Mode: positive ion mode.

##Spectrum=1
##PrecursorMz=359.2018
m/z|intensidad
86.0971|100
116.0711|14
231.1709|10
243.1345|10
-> Likely formula C16H27N3O6 ([M+H]+, ion C16H28N3O6+). Class: Carboxylic acids and derivatives. What was isolated is the M+1 isotope of that ion. (p = 0.86). tR 10.1 min.

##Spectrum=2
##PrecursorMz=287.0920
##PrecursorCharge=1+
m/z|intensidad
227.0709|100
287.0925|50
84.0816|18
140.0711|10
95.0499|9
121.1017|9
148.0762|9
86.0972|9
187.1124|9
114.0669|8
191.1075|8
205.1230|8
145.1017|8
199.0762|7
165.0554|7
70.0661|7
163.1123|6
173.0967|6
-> Mass differences fit C2H4O2 to 227.0709. By mass alone: 145.1017 C11H13+, 114.0669 C4H8N3O+, 95.0499 C6H7O+, 86.0972 C5H12N+, 84.0816 C5H10N+, 70.0661 C4H8N+. tR 10.2 min.

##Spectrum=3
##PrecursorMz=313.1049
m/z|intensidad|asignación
120.0810|100|C8H10N+
295.0941|21|C14H11N6O2+ loss of H2O
313.1047|18|precursor
176.0569|15|C7H6N5O+
166.0864|8|
-> [M+H]+ of C14H12N6O3, probably Pteroic acid, Nc1nc(O)c2nc(CNc3ccc(C(=O)O)cc3)cnc2n1. Class: Pteridines and derivatives. (p = 0.88). tR 10.2 min.
Structure candidates for C14H12N6O3 [M+H]+, most likely first: Pteroic acid, Nc1nc(O)c2nc(CNc3ccc(C(=O)O)cc3)cnc2n1, p=0.88; not listed, p=0.12

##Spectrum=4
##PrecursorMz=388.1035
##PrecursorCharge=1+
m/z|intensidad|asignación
162.0549|100|C9H8NO2+
191.0340|22|
165.0545|18|
209.0446|16|
311.0790|9|C14H15O8+ loss of C5H3N
334.0712|8|
352.0818|8|
282.0764|6|C16H12NO4+
188.0345|5|C10H6NO3+
310.0714|4|C17H12NO5+ loss of C2H6O3
324.0870|4|C18H14NO5+ loss of CH2O2 + H2O
306.0764|4|C18H12NO4+ loss of CH6O4
308.0921|4|C18H14NO4+ loss of CH4O4
-> Likely formula C19H17NO8 ([M+H]+, ion C19H18NO8+). A better scan would help confirm this. (p = 0.81). tR 10.2 min.

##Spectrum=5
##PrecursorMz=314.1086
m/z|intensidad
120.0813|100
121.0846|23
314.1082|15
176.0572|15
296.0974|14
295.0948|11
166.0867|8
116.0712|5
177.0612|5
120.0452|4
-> [M+H]+ of C14H12N6O3, probably Pteroic acid, Nc1nc(O)c2nc(CNc3ccc(C(=O)O)cc3)cnc2n1. Class: Pteridines and derivatives. What was isolated is the M+1 isotope of that ion. (p = 0.83). tR 10.2 min.

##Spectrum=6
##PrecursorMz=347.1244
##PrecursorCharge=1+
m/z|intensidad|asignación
330.1209|100|
190.0330|95|
329.1147|70|C17H17N2O5+ loss of H2O
311.1039|61|C17H15N2O4+ loss of 2 H2O
208.0435|55|
226.0540|40|
283.0932|39|C12H15N2O6+ loss of C5H4
301.1193|31|C16H17N2O4+ loss of CH2O2
347.1259|30|precursor
84.0816|25|C5H10N+
244.1087|23|
293.0927|20|C17H13N2O3+ loss of 3 H2O
86.0972|18|C5H12N+
239.0823|16|C14H11N2O2+
70.0661|16|C4H8N+
218.0278|13|
265.0857|13|
311.0703|12|
-> Best ion formula, uncertain: C17H19N2O6+. The call may need more than this one scan. (p = 0.58). tR 10.2 min.
Structure candidates for C17H18N2O6 [M+H]+, most likely first: O=C(O)c1cc2c([nH]c3ccccc32)c(C(O)CC(O)C(O)CO)n1 (in silico), p=0.10; not listed, p=0.90

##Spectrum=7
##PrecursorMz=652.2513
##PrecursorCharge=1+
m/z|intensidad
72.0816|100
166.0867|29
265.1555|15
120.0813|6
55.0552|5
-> By mass alone: 120.0813 C8H10N+, 72.0816 C4H10N+. tR 10.2 min.

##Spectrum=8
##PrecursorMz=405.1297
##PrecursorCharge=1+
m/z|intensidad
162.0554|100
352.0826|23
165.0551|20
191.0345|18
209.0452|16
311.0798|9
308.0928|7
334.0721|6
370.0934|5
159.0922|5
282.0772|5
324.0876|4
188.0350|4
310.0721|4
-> Tentative formulas, best first: C19H21N2O8+ (score 0.69, explains 100%). If right, neutral C19H20N2O8, [M+H]+. If C19H21N2O8+: main product ions: 370.0934 C19H16NO7+, 352.0826 C19H14NO6+, 334.0721 C19H12NO5+, 324.0876 C18H14NO5+, 310.0721 C17H12NO5+, 308.0928 C18H14NO4+, 282.0772 C16H12NO4+, 209.0452 C10H9O5+, 191.0345 C10H7O4+, 188.0350 C10H6NO3+, 165.0551 C9H9O3+, 162.0554 C9H8NO2+, 159.0922 C10H11N2+. tR 10.2 min.

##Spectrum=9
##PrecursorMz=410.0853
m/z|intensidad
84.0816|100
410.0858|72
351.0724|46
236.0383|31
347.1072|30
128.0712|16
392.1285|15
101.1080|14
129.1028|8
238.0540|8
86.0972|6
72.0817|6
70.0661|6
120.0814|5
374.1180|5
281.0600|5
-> Tentative formulas, best first: C17H20N3O5S2+ (score 0.55, explains 88%). If right, neutral C17H19N3O5S2, [M+H]+. If C17H20N3O5S2+: fragments: 347.1072 C17H19N2O4S+, 281.0600 C12H13N2O4S+, 238.0540 C11H12NO3S+, 236.0383 C11H10NO3S+, 129.1028 C6H13N2O+, 128.0712 C6H10NO2+, 120.0814 C8H10N+, 101.1080 C5H13N2+, 86.0972 C5H12N+, 84.0816 C5H10N+, 72.0817 C4H10N+, 70.0661 C4H8N+. tR 10.2 min.

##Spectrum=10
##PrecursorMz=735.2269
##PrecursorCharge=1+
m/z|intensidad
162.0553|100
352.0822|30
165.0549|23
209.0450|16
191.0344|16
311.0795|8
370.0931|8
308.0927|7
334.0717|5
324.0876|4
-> Tentative formulas, best first: C33H39N2O17+ (score 0.39, explains 96%). tR 10.2 min.

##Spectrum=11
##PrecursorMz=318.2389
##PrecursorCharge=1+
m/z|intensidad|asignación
159.0921|100|C10H11N2+
144.0812|42|C10H10N+
172.0398|29|
86.0972|28|C5H12N+
301.1556|26|
173.1290|25|C8H17N2O2+
132.0812|23|C9H10N+
130.0656|21|C9H8N+
170.0605|21|
118.1232|20|C6H16NO+
188.0713|10|
190.0506|6|
300.2292|5|C15H30N3O3+ loss of H2O
130.0865|5|C6H12NO2+
-> Likely formula C15H31N3O4 ([M+H]+, ion C15H32N3O4+). A better scan would help confirm this. (p = 0.75). tR 10.2 min.

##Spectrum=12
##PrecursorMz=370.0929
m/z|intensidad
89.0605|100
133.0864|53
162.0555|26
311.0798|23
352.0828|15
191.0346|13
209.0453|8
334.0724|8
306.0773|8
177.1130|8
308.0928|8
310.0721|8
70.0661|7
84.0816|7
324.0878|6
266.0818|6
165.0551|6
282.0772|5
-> Best ion formula, uncertain: C19H16NO7+. tR 10.2 min.

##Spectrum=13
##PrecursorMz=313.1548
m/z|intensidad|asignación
120.0813|100|C8H10N+
295.0948|25|
176.0572|22|
166.0867|8|C9H12NO2+
269.1155|4|
120.0446|4|C7H6NO+
-> Tentatively Phe-Phe, NC(Cc1ccccc1)C(=O)NC(Cc1ccccc1)C(=O)O or a related isomer (C18H20N2O3, [M+H]+). Class: Carboxylic acids and derivatives. (p = 0.52). tR 10.2 min.
Structure candidates for C18H20N2O3 [M+H]+, most likely first: Phe-Phe, NC(Cc1ccccc1)C(=O)NC(Cc1ccccc1)C(=O)O, p=0.27; not listed, p=0.73

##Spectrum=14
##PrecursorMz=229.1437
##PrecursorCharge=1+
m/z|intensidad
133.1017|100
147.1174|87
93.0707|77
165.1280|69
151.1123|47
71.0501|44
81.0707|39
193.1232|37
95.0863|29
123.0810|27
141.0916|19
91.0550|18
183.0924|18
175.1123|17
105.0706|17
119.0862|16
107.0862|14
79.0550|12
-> Mass differences fit 2 H2O to 193.1232, 3 H2O to 175.1123, CH2O2 + H2O to 165.1280. By mass alone: 107.0862 C8H11+, 95.0863 C7H11+, 93.0707 C7H9+, 81.0707 C6H9+, 79.0550 C6H7+, 71.0501 C4H7O+. tR 10.2 min.

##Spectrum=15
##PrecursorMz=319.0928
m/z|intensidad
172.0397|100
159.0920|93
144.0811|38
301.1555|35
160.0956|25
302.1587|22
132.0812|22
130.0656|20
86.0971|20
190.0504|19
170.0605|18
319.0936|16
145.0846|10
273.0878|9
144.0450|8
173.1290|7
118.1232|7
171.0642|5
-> Mass differences fit C5H7NO3 to 190.0504. By mass alone: 159.0920 C10H11N2+, 144.0811 C10H10N+, 132.0812 C9H10N+, 130.0656 C9H8N+, 118.1232 C6H16NO+, 86.0971 C5H12N+. tR 10.2 min.

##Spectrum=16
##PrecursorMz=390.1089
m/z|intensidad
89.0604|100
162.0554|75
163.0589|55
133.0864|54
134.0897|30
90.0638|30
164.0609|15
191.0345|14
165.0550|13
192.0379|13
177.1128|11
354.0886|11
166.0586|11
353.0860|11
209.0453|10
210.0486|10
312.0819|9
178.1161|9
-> Mass differences fit 2 H2O to 354.0886. By mass alone: 89.0604 C4H9O2+. tR 10.2 min.

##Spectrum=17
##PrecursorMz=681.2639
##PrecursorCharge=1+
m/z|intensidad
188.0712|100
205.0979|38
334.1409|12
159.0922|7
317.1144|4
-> Tentative formulas, best first: C30H41N4O14+ (score 0.09, explains 98%). By mass alone: 159.0922 C10H11N2+. tR 10.2 min.

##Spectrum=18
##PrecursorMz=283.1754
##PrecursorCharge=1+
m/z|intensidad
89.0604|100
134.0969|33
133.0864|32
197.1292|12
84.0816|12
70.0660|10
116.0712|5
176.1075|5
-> By mass alone: 134.0969 C9H12N+, 116.0712 C5H10NO2+, 89.0604 C4H9O2+, 84.0816 C5H10N+, 70.0660 C4H8N+. tR 10.2 min.

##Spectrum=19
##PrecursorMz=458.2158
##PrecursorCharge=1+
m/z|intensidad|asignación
184.0740|100|C5H15NO4P+
104.1077|88|C5H14NO+
86.0972|36|C5H12N+
208.0295|31|C10H9O3P+•
114.0668|28|
182.0503|19|
84.0816|17|C5H10N+
70.0661|14|C4H8N+
72.0817|13|C4H10N+
129.1028|11|
327.0883|10|
200.1403|10|
116.0713|8|
440.2060|5|C18H35NO9P+ loss of H2O
110.0719|5|
130.0868|5|C6H12NO2+
-> Tentatively the lipid LPC 10:1;O3 (C18H36NO10P, [M+H]+). (p = 0.77). tR 10.3 min.

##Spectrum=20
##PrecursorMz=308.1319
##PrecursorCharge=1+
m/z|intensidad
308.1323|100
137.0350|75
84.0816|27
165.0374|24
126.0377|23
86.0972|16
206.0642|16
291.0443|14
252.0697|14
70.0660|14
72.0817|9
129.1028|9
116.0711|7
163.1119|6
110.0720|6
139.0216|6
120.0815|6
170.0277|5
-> Mass differences fit C4H8 to 252.0697. By mass alone: 120.0815 C8H10N+, 116.0711 C5H10NO2+, 110.0720 C5H8N3+, 86.0972 C5H12N+, 84.0816 C5H10N+, 72.0817 C4H10N+, 70.0660 C4H8N+. tR 10.3 min.

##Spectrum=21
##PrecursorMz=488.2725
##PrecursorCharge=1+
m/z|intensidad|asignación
86.0972|100|C5H12N+
201.1242|50|C9H17N2O3+
70.0661|49|C4H8N+
84.0816|41|C5H10N+
286.1407|34|C12H20N3O5+
229.1190|30|C10H17N2O4+
129.1028|30|C6H13N2O+
132.1024|29|C6H14NO2+
72.0817|26|C4H10N+
116.0713|26|C5H10NO2+
345.1458|23|C18H21N2O5+
347.1247|18|
110.0719|14|C5H8N3+
114.0668|13|C4H8N3O+
129.0665|12|C5H9N2O2+
101.0717|12|C4H9N2O+
120.0814|12|C8H10N+
130.0868|11|C6H12NO2+
-> Likely formula C21H37N5O8 ([M+H]+, ion C21H38N5O8+). A better scan would help confirm this. (p = 0.86). tR 10.3 min.

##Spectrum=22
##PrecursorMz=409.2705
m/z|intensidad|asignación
84.0816|100|C5H10N+
70.0661|65|C4H8N+
86.0972|39|C5H12N+
129.1028|23|C6H13N2O+
72.0817|23|C4H10N+
355.2392|23|C22H31N2O2+ loss of 3 H2O
269.1548|22|
116.0712|22|C5H10NO2+
373.2505|19|C22H33N2O3+ loss of 2 H2O
87.0925|19|C4H11N2+
120.0814|18|C8H10N+
351.0726|18|
347.1069|17|
236.0383|16|
114.0668|16|
241.1596|15|
251.1434|13|
128.0712|13|C6H10NO2+
-> Likely formula C22H36N2O5 ([M+H]+, ion C22H37N2O5+). A better scan would help confirm this. (p = 0.70). tR 10.3 min.

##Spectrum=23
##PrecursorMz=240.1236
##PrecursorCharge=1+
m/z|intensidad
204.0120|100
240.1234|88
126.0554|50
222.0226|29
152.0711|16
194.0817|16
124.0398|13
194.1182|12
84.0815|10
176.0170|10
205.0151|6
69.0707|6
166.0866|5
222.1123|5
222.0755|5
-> Best ion formula, uncertain: C12H18NO4+. tR 10.3 min.

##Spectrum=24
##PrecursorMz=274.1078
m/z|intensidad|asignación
126.0554|100|C6H8NO2+
274.1080|90|precursor
131.0496|87|C9H7O+
149.0602|59|C9H9O2+
103.0548|33|C8H7+
108.0450|32|C6H6NO+
107.0498|26|C7H7O+
84.0816|24|C5H10N+
211.0611|17|
116.0712|17|C5H10NO2+
70.0660|14|C4H8N+
86.0972|13|
239.0915|13|
130.0866|10|
125.0965|10|
256.1916|9|
129.1028|9|
120.0814|8|C8H10N+
-> Best ion formula, uncertain: C15H16NO4+. (p = 0.78). tR 10.3 min.

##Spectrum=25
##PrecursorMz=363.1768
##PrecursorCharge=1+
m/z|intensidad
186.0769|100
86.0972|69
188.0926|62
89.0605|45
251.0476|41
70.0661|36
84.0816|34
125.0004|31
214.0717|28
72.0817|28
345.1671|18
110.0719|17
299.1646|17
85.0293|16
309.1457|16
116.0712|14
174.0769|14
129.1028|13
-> Mass differences fit H2O to 345.1671, 3 H2O to 309.1457. By mass alone: 116.0712 C5H10NO2+, 110.0719 C5H8N3+, 89.0605 C4H9O2+, 86.0972 C5H12N+, 85.0293 C4H5O2+, 84.0816 C5H10N+, 72.0817 C4H10N+, 70.0661 C4H8N+. tR 10.3 min.

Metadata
Organism: Mus musculus
Instrument: Q-Exactive
Study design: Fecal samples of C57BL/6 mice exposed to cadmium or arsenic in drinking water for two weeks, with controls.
This injection: method: nanoLC Q-Exactive positive DDA; material: feces; time: 2 weeks exposure; medium: drinking water; strain: C57BL/6
Data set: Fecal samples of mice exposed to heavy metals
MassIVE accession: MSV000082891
